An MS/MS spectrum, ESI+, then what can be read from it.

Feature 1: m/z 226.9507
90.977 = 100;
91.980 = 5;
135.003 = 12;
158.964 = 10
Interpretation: Likely inorganic or metal-containing ion. Eluted at 0.3 min.

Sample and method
Source given for the study: food metagenome
Acquired on: maXis
Method: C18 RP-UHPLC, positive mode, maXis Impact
Extract: ethanol
Project: GFOP - Food - Plate8 normalLQ
Repository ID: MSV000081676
